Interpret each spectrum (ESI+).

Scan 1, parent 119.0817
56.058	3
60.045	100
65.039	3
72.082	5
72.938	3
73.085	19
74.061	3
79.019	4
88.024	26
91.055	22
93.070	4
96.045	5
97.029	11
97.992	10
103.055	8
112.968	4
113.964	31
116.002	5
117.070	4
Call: Best ion formula, uncertain: C4H11N2O2+. Another ion of the same compound would help confirm this. tR 11.0 min.

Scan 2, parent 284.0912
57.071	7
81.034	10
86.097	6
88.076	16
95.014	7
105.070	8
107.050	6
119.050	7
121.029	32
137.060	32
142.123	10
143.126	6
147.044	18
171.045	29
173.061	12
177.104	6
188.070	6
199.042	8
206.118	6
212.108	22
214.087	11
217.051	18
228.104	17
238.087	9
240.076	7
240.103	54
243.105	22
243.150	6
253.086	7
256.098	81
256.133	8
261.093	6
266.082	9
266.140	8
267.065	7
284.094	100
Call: Best ion formula, uncertain: C16H14NO4+. A better scan would help confirm this. (p = 0.78). tR 11.0 min.
Peak formulas, by exact mass: 81.034 = C5H5O+; 95.014 = C5H3O2+; 105.070 = C8H9+; 107.050 = C7H7O+; 119.050 = C8H7O+; 121.029 = C7H5O2+; 137.060 = C8H9O2+; 147.044 = C9H7O2+; 171.045 = C11H7O2+; 173.061 = C11H9O2+; 212.108 = C14H14NO+ (loss of C2O3); 214.087 = C13H12NO2+ (loss of C3H2O2); 217.051 = C12H9O4+ (loss of C4H5N); 228.104 = C14H14NO2+ (loss of C2O2); 238.087 = C15H12NO2+ (loss of CH2O2); 240.103 = C15H14NO2+ (loss of CO2); 256.098 = C15H14NO3+ (loss of CO); 266.082 = C16H12NO3+ (loss of H2O); 284.094 = C16H14NO4+ precursor

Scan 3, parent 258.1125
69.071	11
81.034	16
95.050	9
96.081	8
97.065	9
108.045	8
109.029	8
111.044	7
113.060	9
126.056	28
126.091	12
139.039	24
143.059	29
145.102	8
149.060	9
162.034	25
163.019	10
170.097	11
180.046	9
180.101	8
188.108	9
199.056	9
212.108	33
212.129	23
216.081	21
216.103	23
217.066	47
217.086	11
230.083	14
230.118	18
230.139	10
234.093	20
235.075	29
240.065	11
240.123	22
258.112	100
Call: Best ion formula, uncertain: C15H16NO3+. (p = 0.51). tR 11.0 min.
Peak formulas, by exact mass: 69.071 = C5H9+; 81.034 = C5H5O+; 95.050 = C6H7O+; 96.081 = C6H10N+; 97.065 = C6H9O+; 108.045 = C6H6NO+; 109.029 = C6H5O2+; 111.044 = C6H7O2+; 113.060 = C6H9O2+; 126.056 = C6H8NO2+; 126.091 = C7H12NO+; 139.039 = C7H7O3+; 145.102 = C11H13+; 149.060 = C9H9O2+; 170.097 = C12H12N+ (loss of C3H4O3); 188.108 = C12H14NO+ (loss of C3H2O2); 212.108 = C14H14NO+ (loss of CH2O2); 216.103 = C13H14NO2+ (loss of C2H2O); 217.086 = C13H13O3+ (loss of C2H3N); 258.112 = C15H16NO3+ precursor

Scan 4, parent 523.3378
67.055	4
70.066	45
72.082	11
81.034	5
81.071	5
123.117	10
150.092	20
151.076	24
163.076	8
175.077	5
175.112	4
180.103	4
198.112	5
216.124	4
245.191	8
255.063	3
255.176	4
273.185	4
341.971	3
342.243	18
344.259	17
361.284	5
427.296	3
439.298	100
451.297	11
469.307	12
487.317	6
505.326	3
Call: Best ion formula, uncertain: C28H47N2O7+. (p = 0.88). tR 11.0 min.
Peak formulas, by exact mass: 67.055 = C5H7+; 70.066 = C4H8N+; 72.082 = C4H10N+; 81.034 = C5H5O+; 81.071 = C6H9+; 123.117 = C9H15+; 150.092 = C9H12NO+; 151.076 = C9H11O2+; 163.076 = C10H11O2+; 175.077 = C11H11O2+; 175.112 = C12H15O+; 180.103 = C10H14NO2+; 216.124 = C10H18NO4+; 245.191 = C17H25O+; 344.259 = C22H34NO2+; 439.298 = C27H39N2O3+ (loss of CH8O4); 451.297 = C28H39N2O3+ (loss of H8O4); 469.307 = C28H41N2O4+ (loss of 3 H2O); 487.317 = C28H43N2O5+ (loss of 2 H2O)

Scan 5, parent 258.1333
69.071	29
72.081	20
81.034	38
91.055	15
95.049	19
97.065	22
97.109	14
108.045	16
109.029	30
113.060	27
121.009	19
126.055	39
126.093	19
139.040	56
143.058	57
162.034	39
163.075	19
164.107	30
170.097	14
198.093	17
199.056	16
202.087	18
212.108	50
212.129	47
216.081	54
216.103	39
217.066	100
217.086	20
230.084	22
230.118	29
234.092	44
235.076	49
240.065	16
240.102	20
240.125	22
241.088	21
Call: Likely formula C12H19NO5 ([M+H]+, ion C12H20NO5+). tR 11.0 min.

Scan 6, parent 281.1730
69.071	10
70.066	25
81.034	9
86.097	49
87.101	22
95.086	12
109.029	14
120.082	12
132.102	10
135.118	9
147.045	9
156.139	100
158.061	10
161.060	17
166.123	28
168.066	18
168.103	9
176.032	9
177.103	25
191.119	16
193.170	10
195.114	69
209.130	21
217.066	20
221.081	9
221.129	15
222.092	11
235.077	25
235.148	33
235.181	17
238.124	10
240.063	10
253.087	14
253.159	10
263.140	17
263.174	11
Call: Small ions: 156.139 C9H18NO+, 132.102 C6H14NO2+, 120.082 C8H10N+, 109.029 C6H5O2+, 95.086 C7H11+, 86.097 C5H12N+, 81.034 C5H5O+, 70.066 C4H8N+, 69.071 C5H9+. Possible markers: 86.097 (leucine or isoleucine immonium), 70.066 (proline immonium). tR 11.0 min.

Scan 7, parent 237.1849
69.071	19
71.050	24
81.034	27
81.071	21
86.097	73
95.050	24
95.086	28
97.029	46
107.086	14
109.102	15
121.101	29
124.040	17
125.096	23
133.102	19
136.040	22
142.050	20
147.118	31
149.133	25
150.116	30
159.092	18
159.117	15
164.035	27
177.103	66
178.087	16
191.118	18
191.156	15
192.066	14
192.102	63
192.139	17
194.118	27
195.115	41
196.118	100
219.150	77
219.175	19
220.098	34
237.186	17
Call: Mass differences fit H2O to 219.175. Small ions: 149.133 C11H17+, 147.118 C11H15+, 133.102 C10H13+, 125.096 C8H13O+, 121.101 C9H13+, 109.102 C8H13+, 107.086 C8H11+, 97.029 C5H5O2+, 95.086 C7H11+, 95.050 C6H7O+, 86.097 C5H12N+, 81.071 C6H9+, 81.034 C5H5O+, 71.050 C4H7O+, 69.071 C5H9+. Possible markers: 86.097 (leucine or isoleucine immonium). tR 11.0 min.

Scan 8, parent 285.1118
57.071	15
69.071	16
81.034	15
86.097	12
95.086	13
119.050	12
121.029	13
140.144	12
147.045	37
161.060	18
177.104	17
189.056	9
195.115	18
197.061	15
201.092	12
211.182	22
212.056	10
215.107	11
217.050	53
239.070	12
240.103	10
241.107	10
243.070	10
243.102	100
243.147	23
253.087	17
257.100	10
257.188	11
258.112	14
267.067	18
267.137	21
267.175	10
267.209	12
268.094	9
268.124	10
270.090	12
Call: Mass differences fit CH4O to 253.087, C2H2O to 243.102, C5H8 to 217.050. Small ions: 140.144 C9H18N+, 95.086 C7H11+, 86.097 C5H12N+, 81.034 C5H5O+, 69.071 C5H9+. tR 11.0 min.

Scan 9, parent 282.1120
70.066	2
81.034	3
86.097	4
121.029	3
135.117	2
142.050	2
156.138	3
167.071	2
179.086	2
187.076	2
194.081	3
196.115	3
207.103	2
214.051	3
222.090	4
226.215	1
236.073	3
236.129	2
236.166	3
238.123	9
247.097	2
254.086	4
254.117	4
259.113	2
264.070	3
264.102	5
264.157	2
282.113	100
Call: Best ion formula, uncertain: C17H16NO3+. tR 11.0 min.

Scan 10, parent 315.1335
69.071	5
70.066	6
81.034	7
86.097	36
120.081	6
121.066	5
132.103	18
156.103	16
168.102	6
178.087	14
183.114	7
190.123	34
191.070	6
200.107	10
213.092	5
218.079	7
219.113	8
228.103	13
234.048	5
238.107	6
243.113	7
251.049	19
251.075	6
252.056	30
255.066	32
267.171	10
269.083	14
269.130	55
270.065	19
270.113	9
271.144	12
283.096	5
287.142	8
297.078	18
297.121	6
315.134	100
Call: Probably not a sample metabolite as such: calcium adduct ion, CaC11H23N4O4+. (p = 0.56). tR 11.0 min.

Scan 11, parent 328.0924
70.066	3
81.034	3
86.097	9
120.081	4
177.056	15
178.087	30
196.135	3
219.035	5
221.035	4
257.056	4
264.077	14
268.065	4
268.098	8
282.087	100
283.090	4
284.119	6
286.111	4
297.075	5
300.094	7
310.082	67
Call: Mass differences fit CH2O2 to 282.087, CH2O2 + H2O to 264.077. Small ions: 86.097 C5H12N+. tR 11.0 min.

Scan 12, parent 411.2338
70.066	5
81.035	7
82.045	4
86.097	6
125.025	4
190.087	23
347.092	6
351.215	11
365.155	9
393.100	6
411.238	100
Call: Mass differences fit C2H4O2 to 351.215. Small ions: 86.097 C5H12N+, 70.066 C4H8N+. Possible markers: 86.097 (leucine or isoleucine immonium), 70.066 (proline immonium). tR 11.0 min.

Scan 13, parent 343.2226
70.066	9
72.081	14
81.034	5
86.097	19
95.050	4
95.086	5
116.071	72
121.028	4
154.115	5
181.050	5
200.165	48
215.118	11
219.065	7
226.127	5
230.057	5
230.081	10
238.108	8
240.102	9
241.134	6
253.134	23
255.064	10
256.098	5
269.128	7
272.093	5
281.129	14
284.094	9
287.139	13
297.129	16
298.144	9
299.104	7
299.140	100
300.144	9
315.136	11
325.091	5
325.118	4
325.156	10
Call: Likely formula C17H30N2O5 ([M+H]+, ion C17H31N2O5+). tR 11.0 min.

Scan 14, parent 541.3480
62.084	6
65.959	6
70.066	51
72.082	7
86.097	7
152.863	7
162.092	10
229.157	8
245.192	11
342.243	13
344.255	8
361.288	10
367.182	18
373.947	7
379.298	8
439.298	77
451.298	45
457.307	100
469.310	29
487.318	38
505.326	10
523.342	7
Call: Best ion formula, uncertain: C28H49N2O8+. (p = 0.59). tR 11.0 min.
Peak formulas, by exact mass: 70.066 = C4H8N+; 72.082 = C4H10N+; 86.097 = C5H12N+; 162.092 = C10H12NO+; 361.288 = C22H37N2O2+; 379.298 = C22H39N2O3+; 439.298 = C27H39N2O3+; 451.298 = C28H39N2O3+ (loss of H10O5); 457.307 = C27H41N2O4+ (loss of CH8O4); 469.310 = C28H41N2O4+ (loss of H8O4); 487.318 = C28H43N2O5+ (loss of 3 H2O); 523.342 = C28H47N2O7+ (loss of H2O)

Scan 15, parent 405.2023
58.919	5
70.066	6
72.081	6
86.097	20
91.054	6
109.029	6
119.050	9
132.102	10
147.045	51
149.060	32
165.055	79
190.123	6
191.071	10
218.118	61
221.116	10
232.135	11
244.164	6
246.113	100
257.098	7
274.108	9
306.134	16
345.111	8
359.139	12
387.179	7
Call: Likely formula C21H28N2O6 ([M+H]+, ion C21H29N2O6+). (p = 0.73). tR 11.0 min.
Peak formulas, by exact mass: 70.066 = C4H8N+; 72.081 = C4H10N+; 86.097 = C5H12N+; 91.054 = C7H7+; 109.029 = C6H5O2+; 119.050 = C8H7O+; 132.102 = C6H14NO2+; 147.045 = C9H7O2+; 149.060 = C9H9O2+; 165.055 = C9H9O3+; 190.123 = C12H16NO+; 191.071 = C11H11O3+; 218.118 = C13H16NO2+; 232.135 = C14H18NO2+; 246.113 = C14H16NO3+; 257.098 = C19H13O+; 274.108 = C15H16NO4+; 306.134 = C16H20NO5+ (loss of C5H9NO); 359.139 = C19H21NO6+•

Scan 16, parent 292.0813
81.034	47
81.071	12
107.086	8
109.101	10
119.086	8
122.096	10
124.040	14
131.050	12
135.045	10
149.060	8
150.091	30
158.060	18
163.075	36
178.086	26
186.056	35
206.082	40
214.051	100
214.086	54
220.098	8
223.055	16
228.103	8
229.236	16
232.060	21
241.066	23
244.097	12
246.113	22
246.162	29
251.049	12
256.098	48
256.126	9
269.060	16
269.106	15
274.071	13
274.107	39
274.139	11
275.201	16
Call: Likely formula C14H13NO6 ([M+H]+, ion C14H14NO6+). (p = 0.77). tR 11.0 min.
Peak formulas, by exact mass: 81.034 = C5H5O+; 81.071 = C6H9+; 107.086 = C8H11+; 119.086 = C9H11+; 124.040 = C6H6NO2+; 131.050 = C9H7O+; 135.045 = C8H7O2+; 149.060 = C9H9O2+; 158.060 = C10H8NO+; 163.075 = C10H11O2+; 186.056 = C11H8NO2+; 206.082 = C11H12NO3+ (loss of C3H2O3); 214.051 = C12H8NO3+ (loss of C2H6O3); 214.086 = C13H12NO2+ (loss of CH2O4); 220.098 = C12H14NO3+ (loss of C2O3); 274.071 = C14H12NO5+ (loss of H2O)

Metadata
Source given for the study: cereal vinegar sediment (food)
Instrument: Q Exactive HF-X
Study design: Untargeted LC-MS/MS profiling of the metabolite composition of cereal vinegar sediment, a precipitate from traditional grain vinegar. Runs are replicate extracts of the same sediment in positive mode; the hepatoprotective mouse study is not part of these runs.
Extract: 80% methanol
Method: positive mode, HSS T3, Q Exactive HF-X
Material: cereal vinegar sediment
Title: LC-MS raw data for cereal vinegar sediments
